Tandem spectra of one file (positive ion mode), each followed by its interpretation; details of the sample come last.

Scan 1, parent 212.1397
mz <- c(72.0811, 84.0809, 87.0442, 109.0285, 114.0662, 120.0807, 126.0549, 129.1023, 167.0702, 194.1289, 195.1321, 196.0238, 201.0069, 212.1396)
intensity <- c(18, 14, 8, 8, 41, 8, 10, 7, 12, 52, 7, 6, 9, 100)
assignment <- c("C4H10N+ (loss of C6H8N2O2)", "C5H10N+ (loss of C5H8N2O2)", "C4H7O2+ (loss of C6H11N3)", "C6H5O2+ (loss of C4H13N3)", "C4H8N3O+ (loss of C6H10O)", "C8H10N+ (loss of C2H8N2O2)", "C6H8NO2+ (loss of C4H10N2)", "C6H13N2O+ (loss of C4H5NO)", NA, "C10H16N3O+ (loss of H2O)", NA, NA, NA, "C10H18N3O2+ (precursor)")
Result: Best ion formula, uncertain: C10H18N3O2+. (p = 0.80). Retention 50 s.

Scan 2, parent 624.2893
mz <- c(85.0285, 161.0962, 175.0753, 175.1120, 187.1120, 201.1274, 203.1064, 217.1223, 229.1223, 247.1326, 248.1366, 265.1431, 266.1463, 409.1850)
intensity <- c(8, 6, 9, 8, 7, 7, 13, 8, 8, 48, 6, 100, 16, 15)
assignment <- c("C4H5O2+", "C11H13O+", "C11H11O2+", "C12H15O+", "C13H15O+", "C14H17O+", "C13H15O2+", "C14H17O2+", "C15H17O2+", "C15H19O3+", NA, "C15H21O4+", NA, NA)
Result: Best ion formula, uncertain: C27H46NO15+. (p = 0.68). Retention 41 s.

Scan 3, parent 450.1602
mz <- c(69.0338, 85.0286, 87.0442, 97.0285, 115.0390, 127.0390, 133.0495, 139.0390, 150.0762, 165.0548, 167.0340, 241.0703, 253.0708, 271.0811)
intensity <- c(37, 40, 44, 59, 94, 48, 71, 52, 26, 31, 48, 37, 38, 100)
assignment <- c("C4H5O+", "C4H5O2+", "C4H7O2+", "C5H5O2+", "C5H7O3+", "C6H7O3+", "C5H9O4+", "C7H7O3+", "C5H12NO4+", "C9H9O3+", "C8H7O4+", "C11H13O6+", "C12H13O6+ (loss of C6H15NO6)", "C12H15O7+ (loss of C6H13NO5)")
Result: Best ion formula, uncertain: C18H28NO12+. (p = 0.86). Retention 44 s.

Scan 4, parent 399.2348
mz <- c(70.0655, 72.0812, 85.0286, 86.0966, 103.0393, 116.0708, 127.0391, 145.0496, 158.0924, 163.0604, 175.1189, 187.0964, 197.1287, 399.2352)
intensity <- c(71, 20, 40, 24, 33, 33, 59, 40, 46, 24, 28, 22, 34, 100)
assignment <- c("C4H8N+", "C4H10N+", "C4H5O2+", "C5H12N+", "C4H7O3+", "C5H10NO2+", "C6H7O3+", "C6H9O4+", "C6H12N3O2+", "C6H11O5+", "C6H15N4O2+", "C9H15O4+", "C10H17N2O2+", "C17H31N6O5+ (precursor)")
Result: Ion C17H31N6O5+, likely [M+H]+ of C17H30N6O5; structure open. (p = 0.70). Retention 50 s.
Chance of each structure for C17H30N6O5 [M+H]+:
CC(C)CC(NC(=O)C1CCC(=O)N1)C(=O)NC(CCCN=C(N)N)C(=O)O 0.10
Pyroglutamylisoleucylarginine, CCC(C)C(NC(=O)C1CCC(=O)N1)C(=O)NC(CCCN=C(N)N)C(=O)O 0.04
none of these 0.86

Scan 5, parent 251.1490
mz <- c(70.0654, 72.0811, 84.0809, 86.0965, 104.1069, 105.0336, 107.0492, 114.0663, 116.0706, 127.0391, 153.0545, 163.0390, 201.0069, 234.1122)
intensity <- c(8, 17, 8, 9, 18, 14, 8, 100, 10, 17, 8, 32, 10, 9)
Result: Small ions: 116.0706 C5H10NO2+, 104.1069 C5H14NO+, 86.0965 C5H12N+, 84.0809 C5H10N+, 72.0811 C4H10N+, 70.0654 C4H8N+. Retention 48 s.

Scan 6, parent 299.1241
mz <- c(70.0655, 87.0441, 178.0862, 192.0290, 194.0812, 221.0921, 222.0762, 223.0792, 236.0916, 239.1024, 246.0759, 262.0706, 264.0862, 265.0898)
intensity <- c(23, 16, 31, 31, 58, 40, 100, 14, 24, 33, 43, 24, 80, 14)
assignment <- c("C4H8N+", "C4H7O2+", "C10H12NO2+ (loss of C3H7NO4)", NA, "C10H12NO3+ (loss of C3H7NO3)", "C11H13N2O3+ (loss of C2H6O3)", "C11H12NO4+ (loss of C2H7NO2)", NA, "C12H14NO4+ (loss of CH5NO2)", "C11H15N2O4+ (loss of C2H4O2)", "C13H12NO4+ (loss of 2 H2O + NH3)", NA, "C13H14NO5+ (loss of H2O + NH3)", NA)
Result: Best ion formula, uncertain: C13H19N2O6+. This scan alone may not settle the call. (p = 0.82). Retention 47 s.

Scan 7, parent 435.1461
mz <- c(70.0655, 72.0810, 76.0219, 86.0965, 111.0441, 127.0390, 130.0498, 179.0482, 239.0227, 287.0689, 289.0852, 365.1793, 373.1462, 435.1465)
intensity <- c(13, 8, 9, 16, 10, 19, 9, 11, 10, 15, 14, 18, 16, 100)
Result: Small ions: 130.0498 C5H8NO3+, 86.0965 C5H12N+, 72.0810 C4H10N+, 70.0655 C4H8N+. Retention 41 s.

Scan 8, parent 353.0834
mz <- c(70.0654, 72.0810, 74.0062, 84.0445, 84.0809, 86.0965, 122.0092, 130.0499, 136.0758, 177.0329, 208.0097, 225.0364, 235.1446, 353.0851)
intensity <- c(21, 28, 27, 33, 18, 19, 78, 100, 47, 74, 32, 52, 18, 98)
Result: Small ions: 136.0758 C8H10NO+, 130.0499 C5H8NO3+, 86.0965 C5H12N+, 84.0809 C5H10N+, 84.0445 C4H6NO+, 72.0810 C4H10N+, 70.0654 C4H8N+. Candidate ion formulas, none certain: C12H21N2O6S2+, score 0.16. Retention 41 s.

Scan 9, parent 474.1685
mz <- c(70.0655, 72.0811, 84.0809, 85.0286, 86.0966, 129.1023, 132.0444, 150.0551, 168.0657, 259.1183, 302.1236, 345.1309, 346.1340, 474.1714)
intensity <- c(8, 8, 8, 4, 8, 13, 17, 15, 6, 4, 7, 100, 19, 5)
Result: Small ions: 168.0657 C8H10NO3+, 86.0966 C5H12N+, 84.0809 C5H10N+, 72.0811 C4H10N+, 70.0655 C4H8N+. Candidate ion formulas, none certain: C23H28N3O6S+, score 0.16. Retention 49 s.

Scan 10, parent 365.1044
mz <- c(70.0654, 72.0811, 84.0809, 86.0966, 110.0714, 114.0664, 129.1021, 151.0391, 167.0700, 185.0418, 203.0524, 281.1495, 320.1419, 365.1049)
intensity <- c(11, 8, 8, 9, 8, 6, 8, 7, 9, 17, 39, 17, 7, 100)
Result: Losses from the precursor: C6H10O5 to 203.0524, C6H12O6 to 185.0418. Small ions: 86.0966 C5H12N+, 84.0809 C5H10N+, 72.0811 C4H10N+, 70.0654 C4H8N+. Retention 41 s.

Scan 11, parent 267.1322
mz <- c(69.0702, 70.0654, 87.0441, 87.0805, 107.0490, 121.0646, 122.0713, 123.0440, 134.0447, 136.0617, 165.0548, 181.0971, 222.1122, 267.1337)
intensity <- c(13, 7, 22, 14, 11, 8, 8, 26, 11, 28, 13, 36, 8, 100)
assignment <- c("C5H9+ (loss of C8H10N2O4)", "C4H8N+ (loss of C9H11NO4)", "C4H7O2+ (loss of C9H12N2O2)", "C5H11O+ (loss of C8H8N2O3)", "C7H7O+ (loss of C6H12N2O3)", "C8H9O+ (loss of C5H10N2O3)", NA, "C7H7O2+ (loss of C6H12N2O2)", "C4H8NO4+ (loss of C9H11N)", NA, "C9H9O3+ (loss of C4H10N2O)", "C9H13N2O2+ (loss of C4H6O2)", "C12H16NO3+ (loss of CH3NO)", "C13H19N2O4+ (precursor)")
Result: Ion C13H19N2O4+, likely [M+H]+ of C13H18N2O4; structure open. (p = 0.75). Retention 40 s.
Chance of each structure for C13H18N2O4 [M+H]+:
2-(4-aminobutanoylamino)-3-(4-hydroxyphenyl)propanoic acid, NCCCC(=O)NC(Cc1ccc(O)cc1)C(=O)O 0.46
CC(CC(N)=O)NC(Cc1ccc(O)cc1)C(=O)O 0.11
none of these 0.43

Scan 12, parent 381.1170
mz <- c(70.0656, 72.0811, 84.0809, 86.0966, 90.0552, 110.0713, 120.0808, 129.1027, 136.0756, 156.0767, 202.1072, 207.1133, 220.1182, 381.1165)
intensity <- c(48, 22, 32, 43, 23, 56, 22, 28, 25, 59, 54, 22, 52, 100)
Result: Small ions: 129.1027 C6H13N2O+, 120.0808 C8H10N+, 90.0552 C3H8NO2+, 86.0966 C5H12N+, 84.0809 C5H10N+, 72.0811 C4H10N+, 70.0656 C4H8N+. Candidate ion formulas, none certain: C12H22N4O8P+, score 0.18. Retention 51 s.

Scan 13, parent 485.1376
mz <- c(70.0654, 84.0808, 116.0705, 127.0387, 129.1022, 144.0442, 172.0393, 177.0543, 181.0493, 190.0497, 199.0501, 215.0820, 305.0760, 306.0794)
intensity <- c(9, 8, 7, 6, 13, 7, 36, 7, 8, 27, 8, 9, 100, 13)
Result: Losses from the precursor: C6H12O6 to 305.0760. Small ions: 116.0705 C5H10NO2+, 84.0808 C5H10N+, 70.0654 C4H8N+. Candidate ion formulas, none certain: C18H26N2NaO12+, score 0.24; C24H25N2O7S+, score 0.11. Retention 46 s.

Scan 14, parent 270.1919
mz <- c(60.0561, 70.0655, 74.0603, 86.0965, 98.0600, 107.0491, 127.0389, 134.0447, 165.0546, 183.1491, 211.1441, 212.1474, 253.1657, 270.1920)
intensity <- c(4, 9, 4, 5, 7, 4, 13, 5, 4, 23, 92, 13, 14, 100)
assignment <- c(NA, "C4H8N+", "C3H8NO+ (loss of C9H16N4O)", "C5H12N+ (loss of C7H12N4O2)", "C5H8NO+ (loss of C7H16N4O)", "C7H7O+ (loss of C5H17N5O)", NA, NA, NA, "C10H19N2O+ (loss of C2H5N3O)", "C11H19N2O2+ (loss of CH5N3)", NA, "C12H21N4O2+ (loss of NH3)", "C12H24N5O2+ (precursor)")
Result: Tentatively cyclo(L-Leu-Arg), CC(C)CC1NC(=O)C(CCCNC(=N)N)NC1=O or a related isomer (C12H23N5O2, [M+H]+). Likely class: Carboxylic acids and derivatives. (p = 0.50). Retention 47 s.
Chance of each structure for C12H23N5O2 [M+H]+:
cyclo(L-Leu-Arg), CC(C)CC1NC(=O)C(CCCNC(=N)N)NC1=O 0.36
CCC(C)C1NC(=O)C(CCCNC(=N)N)NC1=O (in silico) 0.08
none of these 0.56

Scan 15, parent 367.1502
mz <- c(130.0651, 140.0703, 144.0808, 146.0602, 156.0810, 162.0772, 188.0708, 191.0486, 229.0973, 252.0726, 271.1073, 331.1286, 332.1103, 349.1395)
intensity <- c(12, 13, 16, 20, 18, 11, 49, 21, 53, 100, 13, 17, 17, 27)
assignment <- c("C9H8N+", "C7H10NO2+", "C10H10N+", "C9H8NO+", "C11H10N+", NA, "C11H10NO2+ (loss of C6H13NO5)", NA, "C13H13N2O2+ (loss of C4H10O5)", "C11H12N2O5+•", "C15H15N2O3+ (loss of C2H8O4)", "C17H19N2O5+ (loss of 2 H2O)", NA, "C17H21N2O6+ (loss of H2O)")
Result: Tentatively 1-beta-D-Glucopyranosyl-L-tryptophan, NC(Cc1cn(C2OC(CO)C(O)C(O)C2O)c2ccccc12)C(=O)O or a related isomer (C17H22N2O7, [M+H]+). (p = 0.68). Retention 48 s.
Chance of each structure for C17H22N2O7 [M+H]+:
1-beta-D-Glucopyranosyl-L-tryptophan, NC(Cc1cn(C2OC(CO)C(O)C(O)C2O)c2ccccc12)C(=O)O 0.16
Tryptophan 2-C-mannoside, NC(Cc1c(C2OC(CO)C(O)C(O)C2O)[nH]c2ccccc12)C(=O)O 0.11
none of these 0.73

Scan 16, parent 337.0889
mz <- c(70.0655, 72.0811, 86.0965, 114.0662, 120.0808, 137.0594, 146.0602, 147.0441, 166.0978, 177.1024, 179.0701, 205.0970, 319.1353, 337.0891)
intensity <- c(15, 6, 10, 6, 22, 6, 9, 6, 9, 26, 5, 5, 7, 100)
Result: Small ions: 120.0808 C8H10N+, 86.0965 C5H12N+, 72.0811 C4H10N+, 70.0655 C4H8N+. Retention 49 s.

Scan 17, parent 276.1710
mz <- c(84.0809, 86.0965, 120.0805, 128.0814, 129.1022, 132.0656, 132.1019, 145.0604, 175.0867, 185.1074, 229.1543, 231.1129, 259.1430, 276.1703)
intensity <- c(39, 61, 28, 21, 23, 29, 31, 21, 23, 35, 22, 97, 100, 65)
assignment <- c("C5H10N+ (loss of C10H12N2O2)", "C5H12N+ (loss of C10H10N2O2)", "C8H10N+ (loss of C7H12N2O2)", "C5H10N3O+ (loss of C10H12O)", "C6H13N2O+ (loss of C9H9NO)", NA, "C6H14NO2+ (loss of C9H8N2)", NA, "C10H11N2O+ (loss of C5H11NO)", "C12H13N2+ (loss of C3H9NO2)", NA, "C13H15N2O2+ (loss of C2H7N)", "C15H19N2O2+ (loss of NH3)", "C15H22N3O2+ (precursor)")
Result: Best ion formula, uncertain: C15H22N3O2+. This scan alone may not settle the call. (p = 0.74). Retention 44 s.

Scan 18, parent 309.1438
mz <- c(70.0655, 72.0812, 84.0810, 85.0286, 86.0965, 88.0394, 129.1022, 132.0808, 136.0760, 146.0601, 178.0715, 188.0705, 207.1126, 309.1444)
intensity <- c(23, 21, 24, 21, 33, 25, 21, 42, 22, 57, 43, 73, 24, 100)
assignment <- c("C4H8N+", "C4H10N+", "C5H10N+", "C4H5O2+", "C5H12N+", "C3H6NO2+", "C6H13N2O+ (loss of C9H8O4)", "C9H10N+ (piece *Cc1c[nH]c2ccccc12)", "C8H10NO+ (loss of C7H11NO4)", "C9H8NO+ (loss of C6H13NO4)", "C6H12NO5+ (piece *C(NCC(O)C(O)CO)C(=O)O)", "C11H10NO2+ (piece *C(Cc1c[nH]c2ccccc12)C(=O)O)", "C11H15N2O2+ (loss of C4H6O3)", "C15H21N2O5+ (precursor)")
Result: [M+H]+ of C15H20N2O5, probably O=C(O)C(Cc1c[nH]c2ccccc12)NCC(O)C(O)CO. (p = 0.78). Retention 52 s.
Chance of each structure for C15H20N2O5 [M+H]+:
O=C(O)C(Cc1c[nH]c2ccccc12)NCC(O)C(O)CO 0.78
none of these 0.22

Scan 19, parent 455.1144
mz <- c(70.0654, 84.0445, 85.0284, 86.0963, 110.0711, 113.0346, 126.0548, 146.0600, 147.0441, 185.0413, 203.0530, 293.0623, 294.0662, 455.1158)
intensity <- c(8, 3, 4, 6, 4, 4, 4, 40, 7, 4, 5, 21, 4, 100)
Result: Losses from the precursor: C6H10O5 to 293.0623. Small ions: 113.0346 C4H5N2O2+, 110.0711 C5H8N3+, 86.0963 C5H12N+, 85.0284 C4H5O2+, 84.0445 C4H6NO+, 70.0654 C4H8N+. Retention 44 s.

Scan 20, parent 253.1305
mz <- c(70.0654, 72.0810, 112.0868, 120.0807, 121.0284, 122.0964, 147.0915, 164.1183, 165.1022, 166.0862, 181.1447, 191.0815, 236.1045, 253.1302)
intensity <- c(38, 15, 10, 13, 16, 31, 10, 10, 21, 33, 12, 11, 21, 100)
assignment <- c("C4H8N+ (loss of C7H9N3O3)", "C4H10N+ (loss of C7H7N3O3)", "C5H10N3+ (loss of C6H7NO3)", "C8H10N+ (loss of C3H7N3O3)", "C7H5O2+ (loss of C4H12N4O)", "C8H12N+ (loss of C3H5N3O3)", "C9H11N2+ (loss of C2H6N2O3)", "C9H14N3+ (loss of C2H3NO3)", "C9H13N2O+ (loss of C2H4N2O2)", "C9H12NO2+ (loss of C2H5N3O)", "C9H17N4+ (loss of C2O3)", "C10H11N2O2+ (loss of CH6N2O)", NA, "C11H17N4O3+ (precursor)")
Result: Ion C11H17N4O3+, likely [M+H]+ of C11H16N4O3; structure open. (p = 0.72). Retention 42 s.

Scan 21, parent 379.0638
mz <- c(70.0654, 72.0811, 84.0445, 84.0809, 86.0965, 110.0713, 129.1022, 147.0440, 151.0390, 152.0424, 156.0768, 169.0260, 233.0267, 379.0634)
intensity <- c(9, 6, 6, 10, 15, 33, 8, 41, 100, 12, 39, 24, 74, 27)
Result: Small ions: 86.0965 C5H12N+, 84.0809 C5H10N+, 84.0445 C4H6NO+, 72.0811 C4H10N+, 70.0654 C4H8N+. Candidate ion formulas, none certain: C11H16N4O9P+, score 0.14. Retention 44 s.

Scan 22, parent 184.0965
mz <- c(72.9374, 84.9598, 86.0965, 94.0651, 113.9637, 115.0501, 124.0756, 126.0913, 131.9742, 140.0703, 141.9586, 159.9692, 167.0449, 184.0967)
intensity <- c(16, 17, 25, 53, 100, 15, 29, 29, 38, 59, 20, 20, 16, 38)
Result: The ion is C9H14NO3+. Possibly formed in the source. Retention 42 s.

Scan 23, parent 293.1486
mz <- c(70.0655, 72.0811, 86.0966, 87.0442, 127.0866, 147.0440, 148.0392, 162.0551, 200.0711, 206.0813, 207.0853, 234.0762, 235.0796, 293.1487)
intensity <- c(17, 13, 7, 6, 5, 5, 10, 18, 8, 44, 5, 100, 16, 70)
assignment <- c("C4H8N+", "C4H10N+", "C5H12N+", "C4H7O2+", "C6H11N2O+ (loss of C9H10O3)", "C9H7O2+ (loss of C6H14N2O2)", "C8H6NO2+ (loss of C7H15NO2)", "C9H8NO2+ (loss of C6H13NO2)", "C12H10NO2+ (loss of C3H11NO2)", "C11H12NO3+ (loss of C4H9NO)", NA, "C12H12NO4+ (loss of C3H9N)", NA, "C15H21N2O4+ (precursor)")
Result: Best ion formula, uncertain: C15H21N2O4+. This scan alone may not settle the call. (p = 0.66). Retention 48 s.

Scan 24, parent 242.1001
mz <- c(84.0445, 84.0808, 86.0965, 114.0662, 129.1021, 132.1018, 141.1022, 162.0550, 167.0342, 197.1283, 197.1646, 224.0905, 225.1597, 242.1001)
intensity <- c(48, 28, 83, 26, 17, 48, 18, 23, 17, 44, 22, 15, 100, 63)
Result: The ion is C9H17NNaO5+. Retention 43 s.

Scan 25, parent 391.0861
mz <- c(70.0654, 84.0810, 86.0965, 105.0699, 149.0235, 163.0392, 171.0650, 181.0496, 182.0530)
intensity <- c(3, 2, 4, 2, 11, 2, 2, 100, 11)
assignment <- c(NA, NA, NA, NA, "C8H5O3+", NA, NA, "C9H9O4+", NA)
Result: Ion C15H19O12+, likely [M+H]+ of C15H18O12; structure open. (p = 0.90). Retention 51 s.
Chance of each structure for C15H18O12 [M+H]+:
COc1cc(C(=O)OC(C(=O)O)C(O)C(O)C(O)C(=O)O)cc(OC)c1O (in silico) 0.16
COc1cc(C(=O)O)cc(OC)c1OC(=O)C(O)C(O)C(O)C(O)C(=O)O (in silico) 0.04
COC(=O)C(O)C(O)C(O)C(OC(=O)c1c(C)cc(O)c(O)c1O)C(=O)O 0.03
none of these 0.77

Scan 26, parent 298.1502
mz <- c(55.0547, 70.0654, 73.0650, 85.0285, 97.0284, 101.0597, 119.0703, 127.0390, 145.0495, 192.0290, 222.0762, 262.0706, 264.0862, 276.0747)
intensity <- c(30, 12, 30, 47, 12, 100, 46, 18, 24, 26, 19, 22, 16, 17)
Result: Small ions: 119.0703 C5H11O3+, 85.0285 C4H5O2+, 73.0650 C4H9O+, 70.0654 C4H8N+, 55.0547 C4H7+. Candidate ion formulas, none certain: C11H24NO8+, score 0.11. Retention 40 s.

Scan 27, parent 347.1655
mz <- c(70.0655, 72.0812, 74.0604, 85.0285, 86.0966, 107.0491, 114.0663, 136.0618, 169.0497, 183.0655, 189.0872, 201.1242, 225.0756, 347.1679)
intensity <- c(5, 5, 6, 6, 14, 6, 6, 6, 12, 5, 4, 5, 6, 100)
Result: Small ions: 86.0966 C5H12N+, 85.0285 C4H5O2+, 74.0604 C3H8NO+, 72.0812 C4H10N+, 70.0655 C4H8N+. Retention 49 s.

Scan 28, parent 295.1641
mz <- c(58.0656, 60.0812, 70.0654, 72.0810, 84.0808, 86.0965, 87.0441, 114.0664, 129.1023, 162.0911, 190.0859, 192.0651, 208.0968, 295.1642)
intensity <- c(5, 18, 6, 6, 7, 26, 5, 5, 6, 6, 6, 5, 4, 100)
assignment <- c("C3H8N+", "C3H10N+", "C4H8N+", "C4H10N+", "C5H10N+", "C5H12N+", "C4H7O2+", NA, "C6H13N2O+ (loss of C9H10O3)", "C10H12NO+ (loss of C5H11NO3)", "C11H12NO2+ (loss of C4H11NO2)", "C10H10NO3+ (loss of C5H13NO)", "C11H14NO3+ (loss of C4H9NO)", "C15H23N2O4+ (precursor)")
Result: Best ion formula, uncertain: C15H23N2O4+. This scan alone may not settle the call. (p = 0.66). Retention 42 s.

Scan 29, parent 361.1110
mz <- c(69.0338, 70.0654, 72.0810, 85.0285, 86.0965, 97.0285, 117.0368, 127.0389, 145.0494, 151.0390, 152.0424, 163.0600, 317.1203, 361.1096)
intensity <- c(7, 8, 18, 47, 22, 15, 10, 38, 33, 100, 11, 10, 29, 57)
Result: Losses from the precursor: CO2 to 317.1203. Small ions: 97.0285 C5H5O2+, 86.0965 C5H12N+, 85.0285 C4H5O2+, 72.0810 C4H10N+, 70.0654 C4H8N+, 69.0338 C4H5O+. Retention 47 s.

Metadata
Species: Mus musculus
MS platform: Q Exactive
Study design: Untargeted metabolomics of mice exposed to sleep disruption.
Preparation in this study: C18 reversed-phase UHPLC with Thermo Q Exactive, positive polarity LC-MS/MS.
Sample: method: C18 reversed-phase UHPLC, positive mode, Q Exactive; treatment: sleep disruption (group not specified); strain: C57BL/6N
Study: ONR MouseStudy
Repository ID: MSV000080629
